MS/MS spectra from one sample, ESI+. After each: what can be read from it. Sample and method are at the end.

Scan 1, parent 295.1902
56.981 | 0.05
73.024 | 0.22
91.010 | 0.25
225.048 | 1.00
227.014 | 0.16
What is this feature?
Reads as siloxane background ion. This scan alone may not settle the call. (p = 0.93). Retention 180 s.

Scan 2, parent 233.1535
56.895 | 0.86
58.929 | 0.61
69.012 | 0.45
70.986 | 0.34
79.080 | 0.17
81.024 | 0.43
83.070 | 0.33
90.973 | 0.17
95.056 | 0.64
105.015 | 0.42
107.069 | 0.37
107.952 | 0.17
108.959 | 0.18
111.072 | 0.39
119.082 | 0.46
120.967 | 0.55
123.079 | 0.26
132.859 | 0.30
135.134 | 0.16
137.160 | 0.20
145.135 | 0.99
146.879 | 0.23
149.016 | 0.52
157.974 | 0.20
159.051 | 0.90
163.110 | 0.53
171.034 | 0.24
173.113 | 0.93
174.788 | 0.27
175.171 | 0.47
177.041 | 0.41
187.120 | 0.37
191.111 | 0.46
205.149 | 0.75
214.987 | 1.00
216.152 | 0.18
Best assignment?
Best ion formula, uncertain: C15H21O2+. Some main peaks are unassigned, so the spectrum may be mixed. Retention 181 s.

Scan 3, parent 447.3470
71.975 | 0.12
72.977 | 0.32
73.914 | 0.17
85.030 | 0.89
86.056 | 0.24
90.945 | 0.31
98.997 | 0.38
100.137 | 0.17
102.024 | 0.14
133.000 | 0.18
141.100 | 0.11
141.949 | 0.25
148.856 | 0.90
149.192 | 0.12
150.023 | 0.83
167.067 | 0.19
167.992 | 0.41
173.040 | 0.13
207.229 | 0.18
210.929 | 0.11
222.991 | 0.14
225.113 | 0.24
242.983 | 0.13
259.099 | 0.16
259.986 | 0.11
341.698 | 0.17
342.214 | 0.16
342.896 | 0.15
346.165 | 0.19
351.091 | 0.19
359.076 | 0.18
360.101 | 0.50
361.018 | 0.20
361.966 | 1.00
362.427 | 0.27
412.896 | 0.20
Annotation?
Best ion formula, uncertain: C28H47O4+. Some main peaks are unassigned, so the spectrum may be mixed. Retention 181 s.

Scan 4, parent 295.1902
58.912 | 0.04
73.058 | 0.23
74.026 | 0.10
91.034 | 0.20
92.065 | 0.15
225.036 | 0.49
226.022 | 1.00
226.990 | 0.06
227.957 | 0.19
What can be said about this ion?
Reads as siloxane background ion. This scan alone may not settle the call. (p = 0.93). Retention 181 s.

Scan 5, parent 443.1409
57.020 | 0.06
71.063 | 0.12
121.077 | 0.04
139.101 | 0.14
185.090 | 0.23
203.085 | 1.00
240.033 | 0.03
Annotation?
Formula: undetermined. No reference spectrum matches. Retention 181 s.

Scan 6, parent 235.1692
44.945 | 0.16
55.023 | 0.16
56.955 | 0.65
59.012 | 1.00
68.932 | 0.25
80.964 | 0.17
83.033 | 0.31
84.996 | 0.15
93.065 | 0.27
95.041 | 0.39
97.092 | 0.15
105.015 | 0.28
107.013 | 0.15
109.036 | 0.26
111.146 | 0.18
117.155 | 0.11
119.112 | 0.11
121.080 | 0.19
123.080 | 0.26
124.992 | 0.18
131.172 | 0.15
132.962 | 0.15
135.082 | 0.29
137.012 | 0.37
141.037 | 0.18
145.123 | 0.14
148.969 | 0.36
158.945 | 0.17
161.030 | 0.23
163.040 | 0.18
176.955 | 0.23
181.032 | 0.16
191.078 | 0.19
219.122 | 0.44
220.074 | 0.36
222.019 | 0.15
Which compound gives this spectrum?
Best ion formula, uncertain: C15H23O2+. Some main peaks are unassigned, so the spectrum may be mixed. Retention 181 s.

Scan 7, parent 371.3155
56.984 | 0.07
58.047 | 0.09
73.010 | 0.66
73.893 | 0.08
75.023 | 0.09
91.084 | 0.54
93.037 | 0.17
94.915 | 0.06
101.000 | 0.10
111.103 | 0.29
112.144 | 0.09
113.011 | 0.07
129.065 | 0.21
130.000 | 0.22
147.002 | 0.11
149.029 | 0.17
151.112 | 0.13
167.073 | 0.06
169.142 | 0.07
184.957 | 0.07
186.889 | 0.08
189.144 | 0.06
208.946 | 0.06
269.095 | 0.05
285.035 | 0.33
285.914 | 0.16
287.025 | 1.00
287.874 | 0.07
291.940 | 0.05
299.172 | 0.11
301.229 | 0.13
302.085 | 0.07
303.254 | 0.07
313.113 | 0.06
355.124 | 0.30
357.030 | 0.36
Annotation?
Best ion formula, uncertain: C22H43O4+. This scan alone may not settle the call. Some main peaks are unassigned, so the spectrum may be mixed. Retention 180 s.

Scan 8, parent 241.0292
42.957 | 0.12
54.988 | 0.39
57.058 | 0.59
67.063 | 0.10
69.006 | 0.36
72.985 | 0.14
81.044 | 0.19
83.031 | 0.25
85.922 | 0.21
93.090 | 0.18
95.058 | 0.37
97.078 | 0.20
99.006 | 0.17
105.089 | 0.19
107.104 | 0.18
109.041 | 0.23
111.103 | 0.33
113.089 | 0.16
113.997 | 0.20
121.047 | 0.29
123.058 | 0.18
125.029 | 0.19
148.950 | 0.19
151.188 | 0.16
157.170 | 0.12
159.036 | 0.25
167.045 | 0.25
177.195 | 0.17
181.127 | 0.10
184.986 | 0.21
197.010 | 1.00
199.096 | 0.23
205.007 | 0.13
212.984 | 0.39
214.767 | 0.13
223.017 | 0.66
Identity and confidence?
Mass differences fit H2O to 223.017, 2 H2O to 205.007. Formula: undetermined. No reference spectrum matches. Retention 181 s.

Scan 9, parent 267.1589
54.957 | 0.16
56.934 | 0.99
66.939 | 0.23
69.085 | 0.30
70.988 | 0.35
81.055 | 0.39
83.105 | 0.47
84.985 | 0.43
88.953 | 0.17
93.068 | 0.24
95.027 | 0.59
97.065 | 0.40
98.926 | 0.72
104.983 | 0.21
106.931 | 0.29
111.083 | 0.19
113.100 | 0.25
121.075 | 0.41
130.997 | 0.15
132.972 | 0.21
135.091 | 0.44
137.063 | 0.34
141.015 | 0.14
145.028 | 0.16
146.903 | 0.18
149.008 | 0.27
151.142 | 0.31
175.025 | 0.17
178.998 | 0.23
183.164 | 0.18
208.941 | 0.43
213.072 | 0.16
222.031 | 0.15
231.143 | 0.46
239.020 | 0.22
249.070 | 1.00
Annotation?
Best ion formula, uncertain: C15H23O4+. Some main peaks are unassigned, so the spectrum may be mixed. Retention 181 s.

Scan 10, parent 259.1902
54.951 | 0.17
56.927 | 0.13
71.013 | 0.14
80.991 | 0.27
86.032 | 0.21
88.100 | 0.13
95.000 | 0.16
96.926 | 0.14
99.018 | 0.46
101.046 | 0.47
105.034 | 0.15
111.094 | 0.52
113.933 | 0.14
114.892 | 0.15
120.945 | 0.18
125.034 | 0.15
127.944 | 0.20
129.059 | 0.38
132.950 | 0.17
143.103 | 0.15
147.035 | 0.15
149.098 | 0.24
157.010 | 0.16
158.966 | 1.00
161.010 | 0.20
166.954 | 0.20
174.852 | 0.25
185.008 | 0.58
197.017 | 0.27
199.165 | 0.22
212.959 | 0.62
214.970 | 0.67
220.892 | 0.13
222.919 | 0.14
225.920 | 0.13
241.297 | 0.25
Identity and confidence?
Formula: undetermined. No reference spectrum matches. Retention 181 s.

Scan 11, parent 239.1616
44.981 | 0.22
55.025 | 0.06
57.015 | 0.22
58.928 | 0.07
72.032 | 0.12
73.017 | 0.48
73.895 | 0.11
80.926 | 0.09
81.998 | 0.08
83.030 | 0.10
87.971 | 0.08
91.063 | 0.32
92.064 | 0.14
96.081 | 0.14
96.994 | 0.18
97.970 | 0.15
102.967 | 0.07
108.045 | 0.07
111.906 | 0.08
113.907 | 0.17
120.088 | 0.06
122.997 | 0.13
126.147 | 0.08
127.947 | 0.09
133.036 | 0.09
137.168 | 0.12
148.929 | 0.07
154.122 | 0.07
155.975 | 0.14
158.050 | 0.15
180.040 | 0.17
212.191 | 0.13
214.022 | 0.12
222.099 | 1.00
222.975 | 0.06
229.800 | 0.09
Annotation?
Formula: undetermined. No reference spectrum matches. Retention 182 s.

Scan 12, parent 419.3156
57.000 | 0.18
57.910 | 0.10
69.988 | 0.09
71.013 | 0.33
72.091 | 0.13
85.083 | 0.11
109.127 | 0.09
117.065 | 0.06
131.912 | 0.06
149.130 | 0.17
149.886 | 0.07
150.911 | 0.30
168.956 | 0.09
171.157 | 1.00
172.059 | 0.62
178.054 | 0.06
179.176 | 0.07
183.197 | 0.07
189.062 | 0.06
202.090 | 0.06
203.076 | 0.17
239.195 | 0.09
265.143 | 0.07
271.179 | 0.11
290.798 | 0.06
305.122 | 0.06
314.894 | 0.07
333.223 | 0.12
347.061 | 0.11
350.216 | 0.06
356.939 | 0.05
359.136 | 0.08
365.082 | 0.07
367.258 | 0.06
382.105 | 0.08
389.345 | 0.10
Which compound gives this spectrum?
Best ion formula, uncertain: C26H43O4+. Some main peaks are unassigned, so the spectrum may be mixed. Retention 181 s.

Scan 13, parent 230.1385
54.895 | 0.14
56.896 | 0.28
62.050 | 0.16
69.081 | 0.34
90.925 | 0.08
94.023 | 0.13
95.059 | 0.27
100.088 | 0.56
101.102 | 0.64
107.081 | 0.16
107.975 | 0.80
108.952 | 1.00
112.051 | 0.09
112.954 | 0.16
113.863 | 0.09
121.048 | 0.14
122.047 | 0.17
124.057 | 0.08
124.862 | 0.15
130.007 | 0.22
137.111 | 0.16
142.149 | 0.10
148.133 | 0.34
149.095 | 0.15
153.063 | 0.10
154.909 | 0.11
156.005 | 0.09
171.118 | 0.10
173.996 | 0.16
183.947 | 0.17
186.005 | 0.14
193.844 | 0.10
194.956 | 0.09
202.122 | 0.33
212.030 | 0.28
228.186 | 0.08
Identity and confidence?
Best ion formula, uncertain: C11H20NO4+. Some main peaks are unassigned, so the spectrum may be mixed. Retention 182 s.

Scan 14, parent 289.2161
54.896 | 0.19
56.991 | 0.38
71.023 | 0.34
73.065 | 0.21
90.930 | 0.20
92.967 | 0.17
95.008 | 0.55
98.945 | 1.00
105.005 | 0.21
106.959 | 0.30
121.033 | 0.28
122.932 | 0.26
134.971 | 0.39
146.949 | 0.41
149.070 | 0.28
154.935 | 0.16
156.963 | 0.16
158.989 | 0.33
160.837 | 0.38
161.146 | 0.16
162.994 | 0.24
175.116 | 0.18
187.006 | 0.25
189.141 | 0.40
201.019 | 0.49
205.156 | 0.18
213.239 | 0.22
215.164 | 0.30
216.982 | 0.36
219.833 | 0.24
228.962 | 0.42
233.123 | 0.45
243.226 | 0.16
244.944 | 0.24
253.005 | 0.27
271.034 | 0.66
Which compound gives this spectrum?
Best ion formula, uncertain: C19H29O2+. This scan alone may not settle the call. Some main peaks are unassigned, so the spectrum may be mixed. Retention 182 s.

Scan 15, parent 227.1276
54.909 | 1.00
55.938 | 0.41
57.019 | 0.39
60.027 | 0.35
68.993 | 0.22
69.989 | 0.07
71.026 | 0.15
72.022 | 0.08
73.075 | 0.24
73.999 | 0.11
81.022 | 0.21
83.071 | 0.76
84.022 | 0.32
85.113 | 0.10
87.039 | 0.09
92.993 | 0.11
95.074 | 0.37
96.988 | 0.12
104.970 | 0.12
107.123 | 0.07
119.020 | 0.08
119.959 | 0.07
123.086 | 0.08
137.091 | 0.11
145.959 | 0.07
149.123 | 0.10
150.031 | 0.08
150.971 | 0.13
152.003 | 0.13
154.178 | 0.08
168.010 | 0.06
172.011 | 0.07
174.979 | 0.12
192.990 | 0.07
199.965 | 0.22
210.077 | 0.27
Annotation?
Best ion formula, uncertain: C12H19O4+. This scan alone may not settle the call. Some main peaks are unassigned, so the spectrum may be mixed. Retention 180 s.

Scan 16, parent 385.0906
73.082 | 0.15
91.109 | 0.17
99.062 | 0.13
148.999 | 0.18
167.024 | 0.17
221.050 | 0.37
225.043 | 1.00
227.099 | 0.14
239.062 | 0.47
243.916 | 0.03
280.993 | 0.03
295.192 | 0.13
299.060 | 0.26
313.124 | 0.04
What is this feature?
Reads as siloxane background ion. This scan alone may not settle the call. (p = 0.93). Retention 182 s.

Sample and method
Organism: Homo sapiens
Mass spectrometer: Orbitrap Eclipse
Sample: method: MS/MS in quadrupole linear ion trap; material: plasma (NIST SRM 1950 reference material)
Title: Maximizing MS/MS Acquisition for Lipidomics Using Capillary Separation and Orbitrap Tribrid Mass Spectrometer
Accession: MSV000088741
